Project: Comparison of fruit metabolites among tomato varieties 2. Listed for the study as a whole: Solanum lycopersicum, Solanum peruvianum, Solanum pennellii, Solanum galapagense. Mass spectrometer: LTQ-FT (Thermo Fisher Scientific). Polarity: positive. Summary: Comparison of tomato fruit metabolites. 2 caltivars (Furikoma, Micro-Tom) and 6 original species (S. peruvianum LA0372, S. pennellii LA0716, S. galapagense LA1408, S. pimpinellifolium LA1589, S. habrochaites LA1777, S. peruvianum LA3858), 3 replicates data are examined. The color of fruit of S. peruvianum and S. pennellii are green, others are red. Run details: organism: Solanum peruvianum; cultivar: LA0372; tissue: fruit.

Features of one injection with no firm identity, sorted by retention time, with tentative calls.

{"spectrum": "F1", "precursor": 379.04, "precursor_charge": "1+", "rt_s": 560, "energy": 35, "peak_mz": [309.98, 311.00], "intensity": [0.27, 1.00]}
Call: Reads as inorganic or metal-containing ion. This scan alone may not settle the call. Confidence 0.78.

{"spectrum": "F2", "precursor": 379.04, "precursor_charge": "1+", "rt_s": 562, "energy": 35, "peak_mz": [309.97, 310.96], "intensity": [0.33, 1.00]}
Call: Reads as inorganic or metal-containing ion. This scan alone may not settle the call. Confidence 0.78.

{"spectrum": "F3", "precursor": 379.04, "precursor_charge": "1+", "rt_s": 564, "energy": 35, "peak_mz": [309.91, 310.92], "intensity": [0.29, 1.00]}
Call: Reads as inorganic or metal-containing ion. This scan alone may not settle the call. Confidence 0.78.

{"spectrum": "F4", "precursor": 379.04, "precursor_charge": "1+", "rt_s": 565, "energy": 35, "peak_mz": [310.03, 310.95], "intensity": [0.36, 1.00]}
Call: Reads as inorganic or metal-containing ion. This scan alone may not settle the call. Confidence 0.78.

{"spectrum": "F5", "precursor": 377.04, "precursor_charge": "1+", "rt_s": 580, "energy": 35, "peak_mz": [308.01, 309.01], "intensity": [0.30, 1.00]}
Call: Reads as inorganic or metal-containing ion. This scan alone may not settle the call. Confidence 0.78.

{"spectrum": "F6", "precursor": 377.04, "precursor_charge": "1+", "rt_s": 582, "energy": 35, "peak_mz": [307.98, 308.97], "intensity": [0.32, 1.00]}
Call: Reads as inorganic or metal-containing ion. This scan alone may not settle the call. Confidence 0.78.

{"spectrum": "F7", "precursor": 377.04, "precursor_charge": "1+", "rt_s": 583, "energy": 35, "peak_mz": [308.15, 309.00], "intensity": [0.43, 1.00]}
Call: Reads as inorganic or metal-containing ion. This scan alone may not settle the call. Confidence 0.78.

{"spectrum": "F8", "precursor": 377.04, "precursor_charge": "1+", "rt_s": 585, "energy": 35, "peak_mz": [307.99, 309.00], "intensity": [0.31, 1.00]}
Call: Reads as inorganic or metal-containing ion. This scan alone may not settle the call. Confidence 0.78.

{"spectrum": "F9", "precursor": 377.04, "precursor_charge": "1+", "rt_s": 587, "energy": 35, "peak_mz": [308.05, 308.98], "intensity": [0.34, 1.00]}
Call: Reads as inorganic or metal-containing ion. This scan alone may not settle the call. Confidence 0.78.

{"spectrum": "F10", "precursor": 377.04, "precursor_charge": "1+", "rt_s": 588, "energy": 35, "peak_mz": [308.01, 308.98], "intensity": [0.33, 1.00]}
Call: Reads as inorganic or metal-containing ion. This scan alone may not settle the call. Confidence 0.78.

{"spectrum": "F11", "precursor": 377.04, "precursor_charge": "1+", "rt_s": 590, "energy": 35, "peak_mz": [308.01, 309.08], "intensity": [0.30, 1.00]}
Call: Reads as inorganic or metal-containing ion. This scan alone may not settle the call. Confidence 0.78.

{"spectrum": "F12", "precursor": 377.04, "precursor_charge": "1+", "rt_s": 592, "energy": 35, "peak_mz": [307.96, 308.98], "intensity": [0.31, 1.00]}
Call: Reads as inorganic or metal-containing ion. This scan alone may not settle the call. Confidence 0.78.

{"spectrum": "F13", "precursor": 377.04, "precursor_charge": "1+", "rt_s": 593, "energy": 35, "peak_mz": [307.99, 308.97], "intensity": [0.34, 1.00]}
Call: Reads as inorganic or metal-containing ion. This scan alone may not settle the call. Confidence 0.78.

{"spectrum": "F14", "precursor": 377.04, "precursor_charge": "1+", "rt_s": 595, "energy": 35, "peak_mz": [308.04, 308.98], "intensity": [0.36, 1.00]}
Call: Reads as inorganic or metal-containing ion. This scan alone may not settle the call. Confidence 0.78.

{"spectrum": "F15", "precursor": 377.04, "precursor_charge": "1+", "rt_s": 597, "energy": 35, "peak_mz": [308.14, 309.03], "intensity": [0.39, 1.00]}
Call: Reads as inorganic or metal-containing ion. This scan alone may not settle the call. Confidence 0.78.

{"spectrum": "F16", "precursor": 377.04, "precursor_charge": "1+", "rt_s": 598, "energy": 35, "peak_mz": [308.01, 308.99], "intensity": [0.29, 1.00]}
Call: Reads as inorganic or metal-containing ion. This scan alone may not settle the call. Confidence 0.78.

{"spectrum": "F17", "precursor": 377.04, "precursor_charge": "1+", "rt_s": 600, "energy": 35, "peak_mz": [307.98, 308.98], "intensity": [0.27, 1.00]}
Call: Reads as inorganic or metal-containing ion. This scan alone may not settle the call. Confidence 0.78.

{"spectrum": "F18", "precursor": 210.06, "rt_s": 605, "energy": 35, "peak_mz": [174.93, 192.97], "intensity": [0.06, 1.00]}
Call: Ion formula C6H12NO7+; adduct and structure open. Another ion of the same compound would help confirm this.

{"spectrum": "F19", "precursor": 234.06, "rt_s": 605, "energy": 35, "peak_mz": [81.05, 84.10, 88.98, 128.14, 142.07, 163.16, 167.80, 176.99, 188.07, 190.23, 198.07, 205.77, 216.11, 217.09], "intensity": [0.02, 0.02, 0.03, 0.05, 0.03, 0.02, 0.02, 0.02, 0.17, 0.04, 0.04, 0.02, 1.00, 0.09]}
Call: Tentative composition C8H12NO7+. Another ion of the same compound would help confirm this.

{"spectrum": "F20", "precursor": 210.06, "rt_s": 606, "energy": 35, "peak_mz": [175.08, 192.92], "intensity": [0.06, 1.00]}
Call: Ion formula C6H12NO7+; adduct and structure open. Another ion of the same compound would help confirm this.

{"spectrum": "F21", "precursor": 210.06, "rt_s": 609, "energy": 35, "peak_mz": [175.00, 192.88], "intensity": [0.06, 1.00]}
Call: Ion formula C6H12NO7+; adduct and structure open. Another ion of the same compound would help confirm this.

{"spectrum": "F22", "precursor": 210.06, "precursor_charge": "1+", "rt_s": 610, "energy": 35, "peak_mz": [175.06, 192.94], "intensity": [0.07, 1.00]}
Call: Ion formula C6H12NO7+; adduct and structure open. Another ion of the same compound would help confirm this.

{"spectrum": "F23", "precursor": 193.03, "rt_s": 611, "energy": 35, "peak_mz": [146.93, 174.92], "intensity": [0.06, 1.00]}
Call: Reads as inorganic or metal-containing ion. Confidence 0.65.

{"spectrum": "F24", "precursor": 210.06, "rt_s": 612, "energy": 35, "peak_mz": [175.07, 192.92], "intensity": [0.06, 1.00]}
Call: Ion formula C6H12NO7+; adduct and structure open. Another ion of the same compound would help confirm this.

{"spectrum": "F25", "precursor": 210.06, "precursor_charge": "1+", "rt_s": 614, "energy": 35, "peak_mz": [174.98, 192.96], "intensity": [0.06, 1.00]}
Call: Tentative composition C6H12NO7+. Another ion of the same compound would help confirm this.

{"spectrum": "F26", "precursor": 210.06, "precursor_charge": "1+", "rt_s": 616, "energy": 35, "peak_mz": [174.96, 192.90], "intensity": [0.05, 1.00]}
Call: Tentative composition C6H12NO7+. Another ion of the same compound would help confirm this.

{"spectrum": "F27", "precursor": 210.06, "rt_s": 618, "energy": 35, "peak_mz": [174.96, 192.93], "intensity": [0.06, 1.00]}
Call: Tentative composition C6H12NO7+. Another ion of the same compound would help confirm this.

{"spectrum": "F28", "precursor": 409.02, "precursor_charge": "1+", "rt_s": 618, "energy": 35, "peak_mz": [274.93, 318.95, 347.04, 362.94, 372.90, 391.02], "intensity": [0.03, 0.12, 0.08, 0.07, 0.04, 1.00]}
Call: Reads as inorganic or metal-containing ion. This scan alone may not settle the call. Confidence 0.78.

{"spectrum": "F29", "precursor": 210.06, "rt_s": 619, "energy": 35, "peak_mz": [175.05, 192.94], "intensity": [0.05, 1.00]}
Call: Tentative composition C6H12NO7+. Another ion of the same compound would help confirm this.
